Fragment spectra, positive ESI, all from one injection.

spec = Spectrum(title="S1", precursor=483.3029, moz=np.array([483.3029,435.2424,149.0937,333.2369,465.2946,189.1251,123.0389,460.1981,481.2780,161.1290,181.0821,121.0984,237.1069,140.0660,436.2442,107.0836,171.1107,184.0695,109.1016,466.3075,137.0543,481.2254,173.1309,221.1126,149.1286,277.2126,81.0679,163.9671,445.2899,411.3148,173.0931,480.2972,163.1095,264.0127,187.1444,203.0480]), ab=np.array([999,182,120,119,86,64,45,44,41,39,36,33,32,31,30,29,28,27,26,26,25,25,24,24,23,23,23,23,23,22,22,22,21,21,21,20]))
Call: Precursor loses H2O to 465.2946. Fragments with one fitting formula: 109.1016 C8H13+. Observed at 5.9 min.

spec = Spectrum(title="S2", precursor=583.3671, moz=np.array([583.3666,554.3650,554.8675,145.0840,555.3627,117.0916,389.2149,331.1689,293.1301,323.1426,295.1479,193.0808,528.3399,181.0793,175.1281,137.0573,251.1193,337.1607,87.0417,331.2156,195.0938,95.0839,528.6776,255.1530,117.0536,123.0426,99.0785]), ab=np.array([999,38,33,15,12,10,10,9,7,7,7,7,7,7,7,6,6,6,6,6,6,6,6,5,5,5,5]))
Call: Fragments with one fitting formula: 117.0916 C6H13O2+, 117.0536 C5H9O3+. Observed at 7.7 min.

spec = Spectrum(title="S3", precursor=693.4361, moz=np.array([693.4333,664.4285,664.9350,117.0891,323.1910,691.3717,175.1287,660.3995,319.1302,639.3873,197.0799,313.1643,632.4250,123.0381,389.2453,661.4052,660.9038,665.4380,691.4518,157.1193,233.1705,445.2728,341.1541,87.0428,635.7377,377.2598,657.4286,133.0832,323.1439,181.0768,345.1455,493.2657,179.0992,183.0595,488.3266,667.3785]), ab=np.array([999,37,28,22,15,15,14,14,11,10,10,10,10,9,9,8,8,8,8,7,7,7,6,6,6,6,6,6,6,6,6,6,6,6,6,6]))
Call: Precursor loses CO to 665.4380, CH4O to 661.4052. Fragments with one fitting formula: 87.0428 C4H7O2+. Observed at 7.6 min.

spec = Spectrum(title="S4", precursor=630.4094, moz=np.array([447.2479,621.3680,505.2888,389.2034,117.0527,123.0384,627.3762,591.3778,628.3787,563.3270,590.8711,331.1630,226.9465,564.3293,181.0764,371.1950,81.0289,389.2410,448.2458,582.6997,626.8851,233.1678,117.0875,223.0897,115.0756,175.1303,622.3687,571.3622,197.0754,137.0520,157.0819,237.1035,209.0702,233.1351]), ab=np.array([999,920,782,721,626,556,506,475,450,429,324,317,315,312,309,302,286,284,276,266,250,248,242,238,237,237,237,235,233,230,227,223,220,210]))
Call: Fragments with one fitting formula: 117.0527 C5H9O3+, 115.0756 C6H11O2+. Observed at 8.1 min.

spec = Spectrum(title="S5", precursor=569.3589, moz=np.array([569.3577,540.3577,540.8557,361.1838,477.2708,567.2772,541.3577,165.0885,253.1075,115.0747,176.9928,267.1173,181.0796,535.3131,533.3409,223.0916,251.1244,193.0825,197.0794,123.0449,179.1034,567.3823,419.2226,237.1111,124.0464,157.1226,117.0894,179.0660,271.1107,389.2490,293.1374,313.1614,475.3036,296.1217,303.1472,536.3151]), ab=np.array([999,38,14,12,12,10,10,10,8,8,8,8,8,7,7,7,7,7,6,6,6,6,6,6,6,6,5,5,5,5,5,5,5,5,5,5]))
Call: Precursor loses 2 H2O to 533.3409. Fragments with one fitting formula: 157.1226 C9H17O2+. Observed at 7.2 min.

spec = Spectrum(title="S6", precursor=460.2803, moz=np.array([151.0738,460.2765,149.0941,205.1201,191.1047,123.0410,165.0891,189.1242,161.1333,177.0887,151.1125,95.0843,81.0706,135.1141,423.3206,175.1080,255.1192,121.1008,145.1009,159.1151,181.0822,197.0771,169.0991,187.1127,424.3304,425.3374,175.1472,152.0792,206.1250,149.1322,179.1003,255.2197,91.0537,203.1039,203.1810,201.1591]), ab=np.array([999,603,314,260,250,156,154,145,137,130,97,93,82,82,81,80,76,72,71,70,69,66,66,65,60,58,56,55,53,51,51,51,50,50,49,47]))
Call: Fragments with one fitting formula: 149.1322 C11H17+, 145.1009 C11H13+, 121.1008 C9H13+, 91.0537 C7H7+, 81.0706 C6H9+. Observed at 6.5 min.

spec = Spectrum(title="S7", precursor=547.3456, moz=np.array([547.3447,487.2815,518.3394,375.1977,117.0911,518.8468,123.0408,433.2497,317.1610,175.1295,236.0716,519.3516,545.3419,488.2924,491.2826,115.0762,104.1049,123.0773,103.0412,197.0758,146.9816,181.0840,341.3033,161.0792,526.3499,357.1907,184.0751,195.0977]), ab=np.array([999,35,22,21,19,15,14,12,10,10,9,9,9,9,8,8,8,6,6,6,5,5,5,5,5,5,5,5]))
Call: Precursor loses CO to 519.3516, C4H8 to 491.2826. Fragments with one fitting formula: 117.0911 C6H13O2+, 104.1049 C5H14NO+. Possible markers: 104.1049 (choline). Observed at 7.2 min.

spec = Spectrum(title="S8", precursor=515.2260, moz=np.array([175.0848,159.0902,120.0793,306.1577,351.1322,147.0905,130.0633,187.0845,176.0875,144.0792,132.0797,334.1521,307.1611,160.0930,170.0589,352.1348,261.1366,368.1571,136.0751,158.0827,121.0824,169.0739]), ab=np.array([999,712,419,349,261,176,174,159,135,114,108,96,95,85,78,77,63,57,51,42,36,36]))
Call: [M+H]+ of C29H30N4O5; probably NC(Cc1ccccc1)C(=O)NC(Cc1c[nH]c2ccccc12)C(=O)NC(Cc1ccc(O)cc1)C(=O)O or a near isomer. Observed at 4.1 min.
Annotated peaks: 368.1571 C20H22N3O4+ (loss of C9H9NO) | 351.1322 C20H19N2O4+ (loss of C9H12N2O) | 334.1521 C20H20N3O2+ (loss of C9H11NO3) | 306.1577 C19H20N3O+ | 261.1366 C18H17N2+ | 187.0845 C11H11N2O+ | 175.0848 C10H11N2O+ | 170.0589 C11H8NO+ | 159.0902 C10H11N2+ | 147.0905 C9H11N2+ | 144.0792 C10H10N+ | 136.0751 C8H10NO+ | 132.0797 C9H10N+ | 130.0633 C9H8N+ | 120.0793 C8H10N+
Structure candidates for C29H30N4O5 [M+H]+, most likely first: NC(Cc1ccccc1)C(=O)NC(Cc1c[nH]c2ccccc12)C(=O)NC(Cc1ccc(O)cc1)C(=O)O 77% | other 23%

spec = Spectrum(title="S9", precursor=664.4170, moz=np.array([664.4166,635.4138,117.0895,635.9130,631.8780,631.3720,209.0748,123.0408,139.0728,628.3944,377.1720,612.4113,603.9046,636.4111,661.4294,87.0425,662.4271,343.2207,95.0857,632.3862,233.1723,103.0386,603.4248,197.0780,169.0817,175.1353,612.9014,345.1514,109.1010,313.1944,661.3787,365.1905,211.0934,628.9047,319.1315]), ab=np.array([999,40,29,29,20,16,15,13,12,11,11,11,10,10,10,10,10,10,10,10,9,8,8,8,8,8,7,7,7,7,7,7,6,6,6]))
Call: Precursor loses 2 H2O to 628.3944. Fragments with one fitting formula: 109.1010 C8H13+, 103.0386 C4H7O3+, 95.0857 C7H11+, 87.0425 C4H7O2+. Observed at 7.4 min.

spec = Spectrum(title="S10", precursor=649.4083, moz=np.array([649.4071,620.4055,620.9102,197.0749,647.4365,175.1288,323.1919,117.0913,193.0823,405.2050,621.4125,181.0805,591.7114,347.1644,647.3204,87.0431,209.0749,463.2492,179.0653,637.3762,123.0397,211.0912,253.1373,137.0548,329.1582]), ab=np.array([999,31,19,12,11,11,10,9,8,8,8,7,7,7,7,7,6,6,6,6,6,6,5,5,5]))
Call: Precursor loses CO to 621.4125. Fragments with one fitting formula: 117.0913 C6H13O2+, 87.0431 C4H7O2+. Observed at 7.6 min.

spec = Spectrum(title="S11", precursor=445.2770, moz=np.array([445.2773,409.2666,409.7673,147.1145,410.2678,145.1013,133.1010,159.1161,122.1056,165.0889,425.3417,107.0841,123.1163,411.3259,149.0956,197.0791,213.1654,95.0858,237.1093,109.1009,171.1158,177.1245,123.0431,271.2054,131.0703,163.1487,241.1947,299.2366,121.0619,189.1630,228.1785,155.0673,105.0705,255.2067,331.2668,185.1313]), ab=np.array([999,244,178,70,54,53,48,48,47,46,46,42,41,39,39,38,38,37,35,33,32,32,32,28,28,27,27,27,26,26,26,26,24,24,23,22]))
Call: Fragments with one fitting formula: 171.1158 C13H15+, 159.1161 C12H15+, 145.1013 C11H13+, 133.1010 C10H13+, 123.1163 C9H15+, 109.1009 C8H13+, 95.0858 C7H11+. Observed at 6.8 min.

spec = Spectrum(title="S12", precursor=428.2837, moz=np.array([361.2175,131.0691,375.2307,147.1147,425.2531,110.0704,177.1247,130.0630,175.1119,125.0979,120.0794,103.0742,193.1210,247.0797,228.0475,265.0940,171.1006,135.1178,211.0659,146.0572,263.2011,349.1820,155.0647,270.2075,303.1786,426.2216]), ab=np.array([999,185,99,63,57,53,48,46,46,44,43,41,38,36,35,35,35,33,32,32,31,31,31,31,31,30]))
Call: Ion formula probably C19H42NO9+. This ion alone may not settle the call. Observed at 4.2 min.
Annotated peaks: 361.2175 C18H33O7+ (loss of CH9NO2) | 177.1247 C12H17O+ | 175.1119 C12H15O+ | 147.1147 C11H15+ | 131.0691 C6H11O3+ | 103.0742 C5H11O2+

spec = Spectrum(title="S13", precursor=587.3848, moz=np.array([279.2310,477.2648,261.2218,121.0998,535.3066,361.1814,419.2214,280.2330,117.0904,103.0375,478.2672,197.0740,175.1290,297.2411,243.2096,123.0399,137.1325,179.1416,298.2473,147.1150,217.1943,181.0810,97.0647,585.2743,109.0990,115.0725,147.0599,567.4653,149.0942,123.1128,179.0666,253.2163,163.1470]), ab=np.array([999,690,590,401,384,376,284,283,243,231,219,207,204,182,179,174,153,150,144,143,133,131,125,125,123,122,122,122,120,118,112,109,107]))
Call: Fragments with one fitting formula: 163.1470 C12H19+, 137.1325 C10H17+, 103.0375 C4H7O3+. Observed at 7.4 min.

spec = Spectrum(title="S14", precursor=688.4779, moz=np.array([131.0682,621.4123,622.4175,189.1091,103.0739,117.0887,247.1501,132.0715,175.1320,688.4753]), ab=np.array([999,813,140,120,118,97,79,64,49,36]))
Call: Likely formula C33H66O13 ([M+NH4]+, ion C33H70NO13+). This scan alone may not settle the call. Observed at 6.0 min.
Annotated peaks: 688.4753 C33H70NO13+ precursor | 621.4123 C32H61O11+ (loss of CH9NO2) | 175.1320 C9H19O3+ | 131.0682 C6H11O3+ | 103.0739 C5H11O2+
Structure candidates for C33H66O13 [M+NH4]+, most likely first: CC(O)COC(C)COC(C)COC(C)COC(C)COC(C)COC(C)COC(C)COC(C)COC(C)COC(C)C(=O)O (in silico) 10% | CC(O)COC(C)COC(C)COC(C)COC(C)COC(C)COC(C)COC(C)COC(C)COC(C)COCCC(=O)O 5% | other 85%

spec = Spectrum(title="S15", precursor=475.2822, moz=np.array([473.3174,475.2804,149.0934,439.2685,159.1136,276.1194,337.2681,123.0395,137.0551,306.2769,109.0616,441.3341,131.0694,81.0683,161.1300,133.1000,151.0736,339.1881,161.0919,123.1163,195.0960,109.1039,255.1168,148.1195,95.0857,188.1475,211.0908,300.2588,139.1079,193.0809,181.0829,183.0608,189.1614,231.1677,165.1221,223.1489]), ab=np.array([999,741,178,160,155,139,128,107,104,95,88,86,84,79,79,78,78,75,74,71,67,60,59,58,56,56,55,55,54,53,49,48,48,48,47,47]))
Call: Fragments with one fitting formula: 123.1163 C9H15+, 95.0857 C7H11+. Observed at 6.3 min.

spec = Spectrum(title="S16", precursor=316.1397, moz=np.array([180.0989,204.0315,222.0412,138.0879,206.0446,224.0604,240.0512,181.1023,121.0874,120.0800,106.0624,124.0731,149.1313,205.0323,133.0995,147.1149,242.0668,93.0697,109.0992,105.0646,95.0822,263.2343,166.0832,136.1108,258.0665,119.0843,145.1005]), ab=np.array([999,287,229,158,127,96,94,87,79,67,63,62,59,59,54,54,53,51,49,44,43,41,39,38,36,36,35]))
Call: Reads as calcium adduct ion (CaC13H26NO5+). Observed at 5.5 min.

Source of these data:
Organism or sample type: Mus musculus
Acquired on: maXis
Preparation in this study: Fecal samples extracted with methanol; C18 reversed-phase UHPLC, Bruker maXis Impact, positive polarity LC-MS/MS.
Material: feces
Method: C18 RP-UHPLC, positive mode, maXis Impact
Extract: methanol
Dataset: SEED Mouse Fecal
Keywords: mouse, fecal, SEED
Accession: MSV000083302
